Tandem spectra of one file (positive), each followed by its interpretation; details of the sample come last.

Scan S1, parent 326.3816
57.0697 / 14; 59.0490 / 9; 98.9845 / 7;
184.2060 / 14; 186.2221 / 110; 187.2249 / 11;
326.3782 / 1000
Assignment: By mass alone: 59.0490 C3H7O+, 57.0697 C4H9+. Retention 868 s.

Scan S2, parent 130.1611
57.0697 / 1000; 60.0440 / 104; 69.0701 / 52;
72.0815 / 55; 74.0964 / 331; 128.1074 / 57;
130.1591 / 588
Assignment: By mass alone: 72.0815 C4H10N+. Retention 829 s.

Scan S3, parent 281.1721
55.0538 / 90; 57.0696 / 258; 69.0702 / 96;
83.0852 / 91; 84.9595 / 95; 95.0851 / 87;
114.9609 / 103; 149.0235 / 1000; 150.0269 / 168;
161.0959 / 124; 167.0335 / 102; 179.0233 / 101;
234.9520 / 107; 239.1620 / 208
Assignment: Ion formula probably C16H25O4+. The call may need more than this one scan. (p = 0.79). Retention 539 s.
Fragment ions: m/z 167.0335 C8H7O4+; m/z 161.0959 C11H13O+; m/z 149.0235 C8H5O3+; m/z 95.0851 C7H11+; m/z 83.0852 C6H11+; m/z 69.0702 C5H9+; m/z 57.0696 C4H9+; m/z 55.0538 C4H7+

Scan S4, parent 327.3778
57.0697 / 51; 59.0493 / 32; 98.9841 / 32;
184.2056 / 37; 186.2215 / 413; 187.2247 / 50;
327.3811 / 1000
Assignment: [M]+ of C22H48N; a weak lead is Didecyl-dimethylammonium, CCCCCCCCCC[N+](C)(C)CCCCCCCCCC or something close to it. What was isolated is the M+1 isotope of that ion. (p = 0.56). Retention 813 s.

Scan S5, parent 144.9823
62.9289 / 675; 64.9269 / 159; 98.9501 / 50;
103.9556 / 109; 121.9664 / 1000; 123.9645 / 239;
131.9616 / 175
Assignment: Reads as inorganic or metal-containing ion. (p = 0.80). Retention 701 s.

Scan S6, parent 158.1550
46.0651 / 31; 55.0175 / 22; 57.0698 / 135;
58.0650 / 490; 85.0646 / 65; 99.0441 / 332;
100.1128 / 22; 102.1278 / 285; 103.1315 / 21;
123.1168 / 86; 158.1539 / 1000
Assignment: By mass alone: 102.1278 C6H16N+, 58.0650 C3H8N+, 57.0698 C4H9+, 46.0651 C2H8N+. Retention 756 s.

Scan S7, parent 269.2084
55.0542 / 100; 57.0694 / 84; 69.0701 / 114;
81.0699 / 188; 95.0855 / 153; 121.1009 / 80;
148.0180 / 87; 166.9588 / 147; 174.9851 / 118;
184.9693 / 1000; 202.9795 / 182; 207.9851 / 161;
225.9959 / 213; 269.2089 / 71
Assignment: By mass alone: 69.0701 C5H9+, 57.0694 C4H9+, 55.0542 C4H7+. Retention 500 s.

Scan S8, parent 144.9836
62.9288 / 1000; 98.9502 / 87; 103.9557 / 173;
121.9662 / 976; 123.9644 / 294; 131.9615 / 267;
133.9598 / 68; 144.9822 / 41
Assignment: Reads as inorganic or metal-containing ion. (p = 0.80). Retention 792 s.

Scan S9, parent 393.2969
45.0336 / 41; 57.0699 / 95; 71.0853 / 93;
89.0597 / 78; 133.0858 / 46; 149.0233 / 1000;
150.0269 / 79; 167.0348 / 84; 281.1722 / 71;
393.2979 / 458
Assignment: Likely formula C22H42O4 ([M+Na]+, ion C22H42NaO4+). Retention 643 s.

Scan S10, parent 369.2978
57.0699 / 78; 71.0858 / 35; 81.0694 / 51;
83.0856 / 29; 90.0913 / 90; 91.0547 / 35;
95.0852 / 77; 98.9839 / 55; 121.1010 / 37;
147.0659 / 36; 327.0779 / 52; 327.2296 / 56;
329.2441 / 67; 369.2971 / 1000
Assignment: Ion formula probably C22H41O4+. Retention 589 s.

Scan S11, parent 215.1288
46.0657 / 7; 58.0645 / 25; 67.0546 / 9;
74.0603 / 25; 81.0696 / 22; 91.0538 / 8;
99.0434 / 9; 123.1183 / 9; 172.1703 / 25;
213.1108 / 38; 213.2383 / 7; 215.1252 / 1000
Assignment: By mass alone: 81.0696 C6H9+, 67.0546 C5H7+, 58.0645 C3H8N+, 46.0657 C2H8N+. Retention 864 s.

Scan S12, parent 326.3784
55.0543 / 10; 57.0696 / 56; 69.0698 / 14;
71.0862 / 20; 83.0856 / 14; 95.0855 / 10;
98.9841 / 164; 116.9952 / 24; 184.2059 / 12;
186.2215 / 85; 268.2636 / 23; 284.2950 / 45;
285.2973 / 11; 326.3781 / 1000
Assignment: By mass alone: 95.0855 C7H11+, 83.0856 C6H11+, 71.0862 C5H11+, 69.0698 C5H9+, 57.0696 C4H9+, 55.0543 C4H7+. Retention 669 s.

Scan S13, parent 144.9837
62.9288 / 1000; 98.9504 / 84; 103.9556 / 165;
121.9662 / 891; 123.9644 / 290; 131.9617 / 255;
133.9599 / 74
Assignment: Reads as inorganic or metal-containing ion. (p = 0.80). Retention 752 s.

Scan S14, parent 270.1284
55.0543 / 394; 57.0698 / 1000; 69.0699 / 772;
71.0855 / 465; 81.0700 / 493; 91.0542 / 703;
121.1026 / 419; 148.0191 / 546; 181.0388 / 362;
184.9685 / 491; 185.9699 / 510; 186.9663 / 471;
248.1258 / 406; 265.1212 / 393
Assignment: By mass alone: 91.0542 C7H7+, 81.0700 C6H9+, 71.0855 C5H11+, 69.0699 C5H9+, 57.0698 C4H9+, 55.0543 C4H7+. Often a marker: 91.0542 (benzyl or tropylium); isomers are possible. Retention 472 s.

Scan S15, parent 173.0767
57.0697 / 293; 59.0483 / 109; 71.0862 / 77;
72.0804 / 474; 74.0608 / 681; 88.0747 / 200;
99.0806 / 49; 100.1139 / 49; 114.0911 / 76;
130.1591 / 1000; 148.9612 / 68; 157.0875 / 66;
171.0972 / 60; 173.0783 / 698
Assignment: By mass alone: 74.0608 C3H8NO+, 71.0862 C5H11+, 59.0483 C3H7O+, 57.0697 C4H9+. Retention 890 s.

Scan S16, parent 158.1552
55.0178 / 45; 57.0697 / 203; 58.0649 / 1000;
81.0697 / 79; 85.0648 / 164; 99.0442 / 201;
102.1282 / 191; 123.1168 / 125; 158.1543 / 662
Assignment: By mass alone: 102.1282 C6H16N+, 58.0649 C3H8N+, 57.0697 C4H9+. Retention 657 s.

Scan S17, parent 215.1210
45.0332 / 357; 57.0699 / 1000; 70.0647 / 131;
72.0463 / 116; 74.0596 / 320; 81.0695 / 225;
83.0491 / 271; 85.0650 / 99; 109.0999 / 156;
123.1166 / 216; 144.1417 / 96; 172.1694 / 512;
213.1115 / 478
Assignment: By mass alone: 123.1166 C9H15+, 74.0596 C3H8NO+, 70.0647 C4H8N+, 57.0699 C4H9+, 45.0332 C2H5O+. Retention 888 s.

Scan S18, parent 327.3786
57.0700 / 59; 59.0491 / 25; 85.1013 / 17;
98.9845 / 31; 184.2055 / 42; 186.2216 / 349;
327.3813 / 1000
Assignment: Ion formula C22H48N+; adduct and structure open. What was isolated is the M+1 isotope of that ion. (p = 0.93). Retention 862 s.

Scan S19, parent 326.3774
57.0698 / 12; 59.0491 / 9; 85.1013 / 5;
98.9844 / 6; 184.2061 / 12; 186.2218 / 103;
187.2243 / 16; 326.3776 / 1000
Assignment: Likely Didecyl-dimethylammonium, CCCCCCCCCC[N+](C)(C)CCCCCCCCCC or a close isomer (C22H48N, [M]+). Class: Organonitrogen compounds. (p = 0.74). Retention 886 s.
Candidates for C22H48N [M]+, with the chance of each: Didecyl-dimethylammonium, CCCCCCCCCC[N+](C)(C)CCCCCCCCCC, p=0.74; something else, p=0.26
Fragment ions: m/z 326.3776 C22H48N+ (precursor); m/z 186.2218 C12H28N+; m/z 184.2061 C12H26N+; m/z 85.1013 C6H13+; m/z 57.0698 C4H9+

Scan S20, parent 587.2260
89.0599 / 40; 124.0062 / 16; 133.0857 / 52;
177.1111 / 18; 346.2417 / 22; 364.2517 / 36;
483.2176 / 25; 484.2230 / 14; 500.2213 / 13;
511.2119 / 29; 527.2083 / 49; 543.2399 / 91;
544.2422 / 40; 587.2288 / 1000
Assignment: Precursor loses CO2 to 543.2399, C2H4O2 to 527.2083. By mass alone: 89.0599 C4H9O2+. Often a marker: 89.0599 (polyethylene glycol unit); isomers are possible. Retention 622 s.

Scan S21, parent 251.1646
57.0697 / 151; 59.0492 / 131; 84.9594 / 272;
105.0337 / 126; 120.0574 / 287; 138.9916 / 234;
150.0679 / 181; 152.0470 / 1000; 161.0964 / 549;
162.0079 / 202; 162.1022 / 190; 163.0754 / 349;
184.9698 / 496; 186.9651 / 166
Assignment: Likely formula C15H22O3 ([M+H]+, ion C15H23O3+). (p = 0.86). Retention 534 s.
Fragment ions: m/z 163.0754 C10H11O2+ (loss of C5H12O); m/z 161.0964 C11H13O+ (loss of C4H10O2); m/z 105.0337 C7H5O+; m/z 59.0492 C3H7O+; m/z 57.0697 C4H9+

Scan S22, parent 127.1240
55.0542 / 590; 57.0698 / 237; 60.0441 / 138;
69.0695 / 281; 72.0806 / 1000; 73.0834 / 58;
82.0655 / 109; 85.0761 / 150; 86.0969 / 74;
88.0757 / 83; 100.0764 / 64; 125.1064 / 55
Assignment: Likely formula C7H14N2 ([M+H]+, ion C7H15N2+). (p = 0.87). Retention 670 s.
Fragment ions: m/z 86.0969 C5H12N+ (loss of C2H3N); m/z 85.0761 C4H9N2+ (loss of C3H6); m/z 82.0655 C5H8N+ (loss of C2H7N); m/z 72.0806 C4H10N+ (loss of C3H5N); m/z 69.0695 C5H9+ (loss of C2H6N2); m/z 57.0698 C4H9+ (loss of C3H6N2); m/z 55.0542 C4H7+ (loss of C3H8N2)

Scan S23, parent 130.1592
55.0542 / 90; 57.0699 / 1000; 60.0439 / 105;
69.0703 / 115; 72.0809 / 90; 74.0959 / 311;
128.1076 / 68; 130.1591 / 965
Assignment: Ion formula probably C8H20N+. A better scan would help confirm this. (p = 0.57). Retention 749 s.
Fragment ions: m/z 130.1591 C8H20N+ (precursor); m/z 74.0959 C4H12N+ (loss of C4H8); m/z 72.0809 C4H10N+ (loss of C4H10); m/z 69.0703 C5H9+ (loss of C3H11N); m/z 57.0699 C4H9+ (loss of C4H11N); m/z 55.0542 C4H7+ (loss of C4H13N)

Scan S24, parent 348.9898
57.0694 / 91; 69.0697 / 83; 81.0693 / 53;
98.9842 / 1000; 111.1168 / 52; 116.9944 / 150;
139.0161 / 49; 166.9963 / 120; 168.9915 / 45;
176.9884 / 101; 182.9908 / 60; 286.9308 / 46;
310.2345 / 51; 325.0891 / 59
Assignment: By mass alone: 111.1168 C8H15+, 69.0697 C5H9+, 57.0694 C4H9+. Retention 482 s.

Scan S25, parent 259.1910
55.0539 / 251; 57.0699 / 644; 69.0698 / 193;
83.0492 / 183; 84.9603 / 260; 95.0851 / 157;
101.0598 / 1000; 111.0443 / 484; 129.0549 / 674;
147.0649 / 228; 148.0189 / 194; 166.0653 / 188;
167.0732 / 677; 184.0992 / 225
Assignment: Ion formula probably C14H27O4+. (p = 0.70). Retention 540 s.
Fragment ions: m/z 147.0649 C6H11O4+; m/z 129.0549 C6H9O3+; m/z 111.0443 C6H7O2+; m/z 101.0598 C5H9O2+; m/z 95.0851 C7H11+; m/z 83.0492 C5H7O+; m/z 69.0698 C5H9+; m/z 57.0699 C4H9+; m/z 55.0539 C4H7+

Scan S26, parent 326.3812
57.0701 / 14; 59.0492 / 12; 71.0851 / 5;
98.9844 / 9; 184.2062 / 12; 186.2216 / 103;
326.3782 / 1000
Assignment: By mass alone: 71.0851 C5H11+, 59.0492 C3H7O+, 57.0701 C4H9+. Retention 757 s.

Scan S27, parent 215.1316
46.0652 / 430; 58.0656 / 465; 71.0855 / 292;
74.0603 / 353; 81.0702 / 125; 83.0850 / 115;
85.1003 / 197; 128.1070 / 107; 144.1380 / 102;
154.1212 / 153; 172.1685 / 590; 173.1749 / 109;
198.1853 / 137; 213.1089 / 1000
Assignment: By mass alone: 85.1003 C6H13+, 83.0850 C6H11+, 81.0702 C6H9+, 71.0855 C5H11+, 58.0656 C3H8N+, 46.0652 C2H8N+. Retention 850 s.

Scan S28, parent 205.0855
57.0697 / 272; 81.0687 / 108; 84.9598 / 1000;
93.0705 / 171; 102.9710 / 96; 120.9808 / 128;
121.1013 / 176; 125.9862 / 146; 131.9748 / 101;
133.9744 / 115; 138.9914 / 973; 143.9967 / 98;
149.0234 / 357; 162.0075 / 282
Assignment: Ion formula probably C12H13O3+. Some main peaks are unassigned, so the spectrum may be mixed. Retention 553 s.

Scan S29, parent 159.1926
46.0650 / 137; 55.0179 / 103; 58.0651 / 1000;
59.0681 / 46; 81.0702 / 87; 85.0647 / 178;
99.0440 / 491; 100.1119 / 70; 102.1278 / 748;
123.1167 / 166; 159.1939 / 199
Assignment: Ion formula C10H24N+; adduct and structure open. What was isolated is the M+1 isotope of that ion. (p = 0.90). Retention 780 s.

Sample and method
Sample origin: Taonia atomaria
MS platform: LCMS-qTOF
Study design: Surface metabolites of the brown alga Taonia atomaria were extracted by a brief methanol dip as part of the EMBRC-France EMPREINTES project.
Preparation in this study: Algal surface extracted for 5 s in methanol; analysed by LC-qTOF mass spectrometry.
Material: algal surface extract
Extract: methanol, 5 s surface dip
Dataset: Taonia atomaria EMPREINTES project
Tags: Seaweed Surface Metabolomics
